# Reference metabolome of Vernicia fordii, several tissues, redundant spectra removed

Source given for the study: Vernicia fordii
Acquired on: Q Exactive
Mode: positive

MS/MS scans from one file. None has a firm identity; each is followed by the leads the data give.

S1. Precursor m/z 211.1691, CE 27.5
• 109.1015: I = 100 (C8H13+)
• 83.0498: I = 29 (C5H7O+)
• 67.0550: I = 15 (C5H7+)
• 95.0861: I = 10 (C7H11+)
• 56.9656: I = 9
• 81.0705: I = 9 (C6H9+)
• 175.1482: I = 8 (C13H19+ (loss of 2 H2O))
• 135.1168: I = 7 (C10H15+ (loss of C3H8O2))
• 93.0704: I = 7 (C7H9+)
• 107.0859: I = 7 (C8H11+)
• 137.0962: I = 6 (C9H13O+ (loss of C4H10O))
• 55.0551: I = 6 (C4H7+)
• 119.0858: I = 5
• 83.0862: I = 5 (C6H11+)
• 69.0707: I = 4
• 193.1591: I = 3
Assignment: Ion C13H23O2+, likely [M+H]+ of C13H22O2; structure open.

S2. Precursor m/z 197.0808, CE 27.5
• 133.0284: I = 100 (C8H5O2+ (loss of C2H8O2))
• 150.9688: I = 81
• 137.0597: I = 73 (C8H9O2+ (loss of C2H4O2))
• 173.9848: I = 64
• 165.0547: I = 43 (C9H9O3+ (loss of CH4O))
• 91.0547: I = 39 (C7H7+)
• 109.0651: I = 30 (C7H9O+ (loss of C3H4O3))
• 105.0339: I = 27 (C7H5O+ (loss of C3H8O3))
• 155.9741: I = 25
• 70.9586: I = 22
• 132.9582: I = 22
• 111.9847: I = 17
• 129.9950: I = 16
• 72.9379: I = 13
• 122.0364: I = 12 (C7H6O2+•)
• 119.0492: I = 11 (C8H7O+ (loss of C2H6O3))
• 79.0549: I = 10 (C6H7+)
• 179.1069: I = 10
Assignment: Ion C10H13O4+, likely [M+H]+ of C10H12O4; structure open.
Candidates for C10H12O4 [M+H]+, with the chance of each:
- 4-[(E)-2-hydroxyethenyl]-2,6-dimethoxyphenol, COc1cc(C=CO)cc(OC)c1O, p=0.35
- something else, p=0.65

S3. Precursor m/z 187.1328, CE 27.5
• 85.0654: I = 100 (C5H9O+)
• 133.1012: I = 84 (C10H13+ (loss of 3 H2O))
• 71.0499: I = 75 (C4H7O+)
• 67.0550: I = 57 (C5H7+)
• 109.1015: I = 56 (C8H13+ (loss of C2H6O3))
• 81.0705: I = 52 (C6H9+)
• 151.1119: I = 49 (C10H15O+ (loss of 2 H2O))
• 105.0703: I = 49 (C8H9+ (loss of C2H10O3))
• 84.0450: I = 42
• 91.0548: I = 42 (C7H7+ (loss of C3H12O3))
• 107.0859: I = 37 (C8H11+ (loss of C2H8O3))
• 145.1013: I = 20
• 169.1226: I = 17 (C10H17O2+ (loss of H2O))
• 93.0704: I = 17 (C7H9+ (loss of C3H10O3))
• 131.0853: I = 15
• 79.0552: I = 14 (C6H7+)
• 88.0222: I = 12
• 173.0078: I = 12
Assignment: Ion C10H19O3+, likely [M+H]+ of C10H18O3; structure open.

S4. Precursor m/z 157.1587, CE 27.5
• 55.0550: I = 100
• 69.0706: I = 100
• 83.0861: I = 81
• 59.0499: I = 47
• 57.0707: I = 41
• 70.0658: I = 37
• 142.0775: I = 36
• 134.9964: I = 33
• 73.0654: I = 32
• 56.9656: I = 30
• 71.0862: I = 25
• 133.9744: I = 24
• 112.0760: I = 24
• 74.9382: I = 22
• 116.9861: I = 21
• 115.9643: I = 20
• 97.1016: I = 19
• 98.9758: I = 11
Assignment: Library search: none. No confident formula. Low-mass fragments fit 97.1016 C7H13+, 83.0861 C6H11+, 73.0654 C4H9O+.

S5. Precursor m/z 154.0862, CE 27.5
• 154.0862: I = 100 (C8H12NO2+ (precursor))
• 72.9379: I = 14
• 131.9743: I = 9
• 113.9640: I = 9
• 81.0705: I = 6 (C6H9+ (loss of C2H3NO2))
• 109.0652: I = 5 (C7H9O+ (loss of CH3NO))
• 55.0551: I = 5 (C4H7+ (loss of C4H5NO2))
• 95.0497: I = 5 (C6H7O+ (loss of C2H5NO))
• 139.0628: I = 4 (C7H9NO2+•)
• 90.9482: I = 4
• 111.0682: I = 3
• 98.0605: I = 3 (C5H8NO+ (loss of C3H4O))
• 110.0606: I = 3 (C6H8NO+ (loss of C2H4O))
• 108.0810: I = 3 (C7H10N+ (loss of CH2O2))
• 126.0915: I = 3 (C7H12NO+ (loss of CO))
• 97.0527: I = 2
• 96.0530: I = 2
• 109.0762: I = 2
Assignment: Composition C8H12NO2+; not identified further.

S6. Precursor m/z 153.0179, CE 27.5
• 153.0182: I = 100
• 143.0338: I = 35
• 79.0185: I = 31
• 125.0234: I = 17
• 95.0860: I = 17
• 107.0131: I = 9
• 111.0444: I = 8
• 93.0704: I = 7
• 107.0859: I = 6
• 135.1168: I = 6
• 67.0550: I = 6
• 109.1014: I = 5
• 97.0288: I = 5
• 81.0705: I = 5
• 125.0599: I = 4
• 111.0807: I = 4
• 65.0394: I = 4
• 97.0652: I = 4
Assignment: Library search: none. No confident formula. Neutral losses: CO to 125.0234, CH2O2 to 107.0131, C2H2O3 to 79.0185. Low-mass fragments fit 125.0234 C6H5O3+, 97.0288 C5H5O2+, 79.0185 C5H3O+.

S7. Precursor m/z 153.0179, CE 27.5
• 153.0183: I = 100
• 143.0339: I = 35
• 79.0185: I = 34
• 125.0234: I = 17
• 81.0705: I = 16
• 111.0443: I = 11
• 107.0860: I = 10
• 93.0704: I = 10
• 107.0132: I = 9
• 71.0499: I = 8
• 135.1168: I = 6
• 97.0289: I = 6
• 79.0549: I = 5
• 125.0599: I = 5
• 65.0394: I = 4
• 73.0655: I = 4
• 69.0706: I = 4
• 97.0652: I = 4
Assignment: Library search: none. No confident formula. Neutral losses: CO to 125.0234, CH2O2 to 107.0132, C2H2O3 to 79.0185. Low-mass fragments fit 125.0234 C6H5O3+, 97.0289 C5H5O2+.

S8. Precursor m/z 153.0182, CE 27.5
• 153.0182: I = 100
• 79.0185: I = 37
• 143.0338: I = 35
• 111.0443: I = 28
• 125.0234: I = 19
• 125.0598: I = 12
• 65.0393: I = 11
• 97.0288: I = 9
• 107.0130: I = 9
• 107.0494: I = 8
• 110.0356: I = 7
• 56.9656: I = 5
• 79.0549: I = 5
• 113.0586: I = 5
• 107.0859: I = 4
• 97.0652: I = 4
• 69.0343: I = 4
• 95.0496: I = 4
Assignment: [M+H-H2O]+ of C7H6O5, probably Gallic acid, O=C(O)c1cc(O)c(O)c(O)c1.

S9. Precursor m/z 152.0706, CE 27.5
• 152.0705: I = 100 (C8H10NO2+ (precursor))
• 110.0604: I = 7 (C6H8NO+ (loss of C2H2O))
• 56.9656: I = 3
• 92.0499: I = 2 (C6H6N+ (loss of C2H4O2))
• 143.0337: I = 2
• 79.0186: I = 2 (C5H3O+ (loss of C3H7NO))
• 97.0288: I = 2 (C5H5O2+ (loss of C3H5N))
• 122.0601: I = 2 (C7H8NO+ (loss of CH2O))
• 119.0184: I = 1
• 93.0576: I = 1 (C6H7N+•)
• 98.9756: I = 1
• 73.0290: I = 1 (C3H5O2+ (loss of C5H5N))
• 125.0233: I = 1
• 57.0344: I = 1 (C3H5O+ (loss of C5H5NO))
• 69.0342: I = 1 (C4H5O+ (loss of C4H5NO))
• 69.8805: I = 1
• 128.9861: I = 1
• 134.0602: I = 1 (C8H8NO+ (loss of H2O))
Assignment: Ion C8H10NO2+, likely [M+H]+ of C8H9NO2; structure open.
Candidates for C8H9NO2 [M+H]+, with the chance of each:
- Acetaminophen, CC(=O)Nc1ccc(O)cc1, p=0.10
- something else, p=0.90

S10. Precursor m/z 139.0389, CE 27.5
• 139.0389: I = 100 (C7H7O3+ (precursor))
• 111.0443: I = 23 (C6H7O2+ (loss of CO))
• 65.0393: I = 9 (C5H5+ (loss of C2H2O3))
• 93.0340: I = 8 (C6H5O+ (loss of CH2O2))
• 68.9978: I = 6 (C3HO2+ (loss of C4H6O))
• 67.0550: I = 5 (C5H7+ (loss of C2O3))
• 83.0498: I = 5 (C5H7O+ (loss of C2O2))
• 116.9862: I = 5
• 55.0187: I = 4 (C3H3O+ (loss of C4H4O2))
• 98.9758: I = 4
• 56.9657: I = 4
• 134.9964: I = 3
• 67.0186: I = 3 (C4H3O+ (loss of C3H4O2))
• 97.0290: I = 3 (C5H5O2+ (loss of C2H2O))
• 55.0551: I = 2 (C4H7+ (loss of C3O3))
• 98.0714: I = 2
• 69.0342: I = 2 (C4H5O+ (loss of C3H2O2))
• 56.0502: I = 2
Assignment: Ion C7H7O3+, likely [M+H]+ of C7H6O3; structure open.
Candidates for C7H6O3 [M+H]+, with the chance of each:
- 3,6-dihydroxycyclohepta-2,4,6-trien-1-one, O=c1cc(O)ccc(O)c1, p=0.13
- 6-methyl-4-oxopyran-2-carbaldehyde, Cc1cc(=O)cc(C=O)o1, p=0.10
- 2-ethenyl-3-hydroxypyran-4-one, C=Cc1occc(=O)c1O, p=0.06
- 3-ethenyl-4-hydroxypyran-2-one, C=Cc1c(O)ccoc1=O, p=0.04
- something else, p=0.67

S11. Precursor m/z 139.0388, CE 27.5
• 139.0389: I = 100 (C7H7O3+ (precursor))
• 111.0444: I = 21 (C6H7O2+ (loss of CO))
• 65.0394: I = 9 (C5H5+ (loss of C2H2O3))
• 68.9979: I = 8 (C3HO2+ (loss of C4H6O))
• 93.0340: I = 7 (C6H5O+ (loss of CH2O2))
• 67.0550: I = 5 (C5H7+ (loss of C2O3))
• 83.0498: I = 5 (C5H7O+ (loss of C2O2))
• 55.0187: I = 5 (C3H3O+ (loss of C4H4O2))
• 67.0186: I = 3 (C4H3O+ (loss of C3H4O2))
• 55.0551: I = 2 (C4H7+ (loss of C3O3))
• 95.0498: I = 2 (C6H7O+ (loss of CO2))
• 69.0341: I = 2 (C4H5O+ (loss of C3H2O2))
• 71.0133: I = 1 (C3H3O2+ (loss of C4H4O))
• 53.0393: I = 1 (C4H5+ (loss of C3H2O3))
• 97.0287: I = 1 (C5H5O2+ (loss of C2H2O))
• 121.0285: I = 1
• 94.0376: I = 1
Assignment: Ion C7H7O3+, likely [M+H]+ of C7H6O3; structure open.
Candidates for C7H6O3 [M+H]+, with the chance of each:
- 3,6-dihydroxycyclohepta-2,4,6-trien-1-one, O=c1cc(O)ccc(O)c1, p=0.14
- 6-methyl-4-oxopyran-2-carbaldehyde, Cc1cc(=O)cc(C=O)o1, p=0.10
- 2-ethenyl-3-hydroxypyran-4-one, C=Cc1occc(=O)c1O, p=0.06
- 3-ethenyl-4-hydroxypyran-2-one, C=Cc1c(O)ccoc1=O, p=0.04
- something else, p=0.66

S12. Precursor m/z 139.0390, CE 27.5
• 139.0390: I = 100 (C7H7O3+ (precursor))
• 111.0444: I = 34 (C6H7O2+ (loss of CO))
• 65.0394: I = 15 (C5H5+ (loss of C2H2O3))
• 93.0341: I = 9 (C6H5O+ (loss of CH2O2))
• 56.9656: I = 8
• 68.9979: I = 8 (C3HO2+ (loss of C4H6O))
• 83.0498: I = 7 (C5H7O+ (loss of C2O2))
• 67.0551: I = 6 (C5H7+ (loss of C2O3))
• 116.9864: I = 6
• 55.0187: I = 5 (C3H3O+ (loss of C4H4O2))
• 98.0717: I = 5
• 134.9967: I = 5
• 98.9757: I = 5
• 69.0343: I = 4 (C4H5O+ (loss of C3H2O2))
• 95.0497: I = 3 (C6H7O+ (loss of CO2))
• 55.0551: I = 3 (C4H7+ (loss of C3O3))
• 67.0185: I = 3 (C4H3O+ (loss of C3H4O2))
• 97.0289: I = 3 (C5H5O2+ (loss of C2H2O))
Assignment: Ion C7H7O3+, likely [M+H]+ of C7H6O3; structure open.
Candidates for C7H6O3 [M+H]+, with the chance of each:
- 3,6-dihydroxycyclohepta-2,4,6-trien-1-one, O=c1cc(O)ccc(O)c1, p=0.13
- 6-methyl-4-oxopyran-2-carbaldehyde, Cc1cc(=O)cc(C=O)o1, p=0.10
- 2-ethenyl-3-hydroxypyran-4-one, C=Cc1occc(=O)c1O, p=0.06
- 3-ethenyl-4-hydroxypyran-2-one, C=Cc1c(O)ccoc1=O, p=0.04
- something else, p=0.67

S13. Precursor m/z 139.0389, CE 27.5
• 139.0390: I = 100 (C7H7O3+ (precursor))
• 111.0444: I = 20 (C6H7O2+ (loss of CO))
• 65.0394: I = 8 (C5H5+ (loss of C2H2O3))
• 93.0341: I = 8 (C6H5O+ (loss of CH2O2))
• 68.9979: I = 7 (C3HO2+ (loss of C4H6O))
• 83.0497: I = 6 (C5H7O+ (loss of C2O2))
• 67.0550: I = 5 (C5H7+ (loss of C2O3))
• 55.0187: I = 3 (C3H3O+ (loss of C4H4O2))
• 67.0187: I = 3 (C4H3O+ (loss of C3H4O2))
• 95.0498: I = 2 (C6H7O+ (loss of CO2))
• 97.0291: I = 2 (C5H5O2+ (loss of C2H2O))
• 55.0549: I = 2 (C4H7+ (loss of C3O3))
• 53.0394: I = 1 (C4H5+ (loss of C3H2O3))
• 121.0285: I = 1 (C7H5O2+ (loss of H2O))
• 69.0341: I = 1 (C4H5O+ (loss of C3H2O2))
• 70.8908: I = 1
• 71.0134: I = 1 (C3H3O2+ (loss of C4H4O))
• 56.9656: I = 1
Assignment: Ion C7H7O3+, likely [M+H]+ of C7H6O3; structure open.
Candidates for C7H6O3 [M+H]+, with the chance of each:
- 3,6-dihydroxycyclohepta-2,4,6-trien-1-one, O=c1cc(O)ccc(O)c1, p=0.14
- 6-methyl-4-oxopyran-2-carbaldehyde, Cc1cc(=O)cc(C=O)o1, p=0.10
- 2-ethenyl-3-hydroxypyran-4-one, C=Cc1occc(=O)c1O, p=0.06
- 3-ethenyl-4-hydroxypyran-2-one, C=Cc1c(O)ccoc1=O, p=0.04
- something else, p=0.66

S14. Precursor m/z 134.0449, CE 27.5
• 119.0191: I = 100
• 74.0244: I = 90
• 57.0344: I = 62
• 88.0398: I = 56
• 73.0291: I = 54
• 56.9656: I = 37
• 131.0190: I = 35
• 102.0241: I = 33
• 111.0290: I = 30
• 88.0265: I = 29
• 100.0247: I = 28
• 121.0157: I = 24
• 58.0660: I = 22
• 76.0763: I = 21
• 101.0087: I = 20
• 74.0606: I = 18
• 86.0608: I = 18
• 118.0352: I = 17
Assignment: Composition C4H8NO4+; not identified further. Much of the strong signal is not assigned to this ion.

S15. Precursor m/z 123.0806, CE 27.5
• 81.0705: I = 100 (C6H9+ (loss of C2H2O))
• 123.0808: I = 97 (C8H11O+ (precursor))
• 95.0497: I = 95 (C6H7O+ (loss of C2H4))
• 67.0550: I = 60 (C5H7+ (loss of C3H4O))
• 95.0860: I = 48 (C7H11+ (loss of CO))
• 118.0351: I = 18
• 80.0502: I = 18
• 100.0248: I = 16
• 79.0549: I = 16 (C6H7+ (loss of C2H4O))
• 55.0551: I = 12 (C4H7+ (loss of C4H4O))
• 83.0610: I = 11
• 96.0450: I = 10
• 93.0704: I = 10 (C7H9+ (loss of CH2O))
• 97.0765: I = 9
• 107.0607: I = 8
• 53.0395: I = 8 (C4H5+ (loss of C4H6O))
• 81.0454: I = 8
• 108.0574: I = 7
Assignment: Ion C8H11O+, likely [M+H]+ of C8H10O; structure open.
Candidates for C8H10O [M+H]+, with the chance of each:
- 4-Ethylphenol, CCc1ccc(O)cc1, p=0.06
- 2-Phenylethanol, OCCc1ccccc1, p=0.03
- 2-Ethylphenol, CCc1ccccc1O, p=0.03
- something else, p=0.88
